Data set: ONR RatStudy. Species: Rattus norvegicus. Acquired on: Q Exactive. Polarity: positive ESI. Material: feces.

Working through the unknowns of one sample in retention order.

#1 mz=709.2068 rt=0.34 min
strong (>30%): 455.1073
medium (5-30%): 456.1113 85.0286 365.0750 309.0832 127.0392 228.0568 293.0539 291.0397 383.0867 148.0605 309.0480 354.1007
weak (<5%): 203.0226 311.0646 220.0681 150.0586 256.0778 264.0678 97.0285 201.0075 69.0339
Fragments with one fitting formula: 85.0286 C4H5O2+.

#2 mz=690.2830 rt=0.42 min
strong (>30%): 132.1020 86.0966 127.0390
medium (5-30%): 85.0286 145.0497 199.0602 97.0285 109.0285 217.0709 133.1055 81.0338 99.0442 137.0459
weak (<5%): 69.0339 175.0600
Fragments with one fitting formula: 86.0966 C5H12N+, 85.0286 C4H5O2+.

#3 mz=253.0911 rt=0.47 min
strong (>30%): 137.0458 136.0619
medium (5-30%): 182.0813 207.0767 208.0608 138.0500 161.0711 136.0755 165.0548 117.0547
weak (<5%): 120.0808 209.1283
Likely Deoxyinosine, O=c1[nH]cnc2c1ncn2C1CC(O)C(CO)O1 (C10H12N4O4, [M+H]+). Class: Purine nucleosides. (p = 0.71).
Peaks: 117.0547 C5H9O3+ (piece *C1CC(O)C(CO)O1); 120.0808 C8H10N+ (loss of C2H3N3O4); 136.0755 C8H10NO+ (loss of C2H3N3O3); 137.0458 C5H5N4O+ (piece *n1cnc2c(=O)[nH]cnc21); 161.0711 C9H9N2O+ (loss of CH4N2O3); 182.0813 C9H12NO3+ (loss of CHN3O)
Possible structures for C10H12N4O4 [M+H]+ (probability): Deoxyinosine, O=c1[nH]cnc2c1ncn2C1CC(O)C(CO)O1 71%; something else 29%
